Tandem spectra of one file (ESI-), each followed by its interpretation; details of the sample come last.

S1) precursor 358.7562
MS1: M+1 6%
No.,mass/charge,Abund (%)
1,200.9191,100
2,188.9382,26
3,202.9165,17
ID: Ion formula probably C6H2Br3O3-. Some main peaks are unassigned, so the spectrum may be mixed. RT 362 s.

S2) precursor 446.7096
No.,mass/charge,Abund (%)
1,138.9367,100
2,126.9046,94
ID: Likely inorganic or metal-containing ion. This scan alone may not settle the call. Confidence 0.78. RT 395 s.

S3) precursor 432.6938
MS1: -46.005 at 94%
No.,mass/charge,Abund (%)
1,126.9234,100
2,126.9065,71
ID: Likely inorganic or metal-containing ion. This scan alone may not settle the call. Confidence 0.78. RT 396 s.

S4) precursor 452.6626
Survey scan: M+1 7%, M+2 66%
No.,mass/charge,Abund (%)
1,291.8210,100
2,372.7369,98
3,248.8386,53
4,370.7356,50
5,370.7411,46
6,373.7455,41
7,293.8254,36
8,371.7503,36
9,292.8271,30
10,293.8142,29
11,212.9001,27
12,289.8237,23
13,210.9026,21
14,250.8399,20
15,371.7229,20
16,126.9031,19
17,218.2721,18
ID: Likely inorganic or metal-containing ion. Confidence 0.80. RT 411 s.

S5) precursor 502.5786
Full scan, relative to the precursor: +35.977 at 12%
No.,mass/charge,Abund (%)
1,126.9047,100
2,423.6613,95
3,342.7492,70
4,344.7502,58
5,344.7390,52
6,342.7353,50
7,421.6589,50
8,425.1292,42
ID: Likely inorganic or metal-containing ion. Confidence 0.80. RT 418 s.

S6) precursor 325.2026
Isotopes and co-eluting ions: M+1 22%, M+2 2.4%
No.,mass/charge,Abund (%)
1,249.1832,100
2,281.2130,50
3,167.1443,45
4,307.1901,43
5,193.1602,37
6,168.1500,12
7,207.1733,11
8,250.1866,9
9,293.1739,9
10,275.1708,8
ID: The ion is C18H29O5-. This scan alone may not settle the call. RT 449 s.

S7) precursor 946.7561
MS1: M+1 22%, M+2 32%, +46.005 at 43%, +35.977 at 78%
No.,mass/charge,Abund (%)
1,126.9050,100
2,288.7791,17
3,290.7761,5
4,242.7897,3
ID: Ion formula probably C53H104NO12-. Some main peaks are unassigned, so the spectrum may be mixed. RT 579 s.

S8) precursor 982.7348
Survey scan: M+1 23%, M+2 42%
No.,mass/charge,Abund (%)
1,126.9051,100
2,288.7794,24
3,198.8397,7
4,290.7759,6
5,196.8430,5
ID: Ion formula probably C53H105ClNO12-. This ion alone may not settle the call. Some main peaks are unassigned, so the spectrum may be mixed. RT 581 s.

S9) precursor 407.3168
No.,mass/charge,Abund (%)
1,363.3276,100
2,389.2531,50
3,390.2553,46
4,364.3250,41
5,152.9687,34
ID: The ion is C25H43O4-. This scan alone may not settle the call. Some main peaks are unassigned, so the spectrum may be mixed. The spectrum may be mixed. RT 618 s.

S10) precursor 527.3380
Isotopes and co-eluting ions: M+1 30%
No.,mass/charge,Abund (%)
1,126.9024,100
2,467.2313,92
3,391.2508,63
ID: Ion formula probably C32H47O6-. This ion alone may not settle the call. Some main peaks are unassigned, so the spectrum may be mixed. RT 648 s.

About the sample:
Organism: Asparagopsis taxiformis
Instrument: Bruker timsTOF
Preparation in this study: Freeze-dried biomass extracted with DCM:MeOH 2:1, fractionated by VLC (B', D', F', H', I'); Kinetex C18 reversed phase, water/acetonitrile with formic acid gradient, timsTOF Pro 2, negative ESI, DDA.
Sample metadata: time: Summer; material: gametophyte thalli; sampling year: 2022; site: Bat galim
Dataset: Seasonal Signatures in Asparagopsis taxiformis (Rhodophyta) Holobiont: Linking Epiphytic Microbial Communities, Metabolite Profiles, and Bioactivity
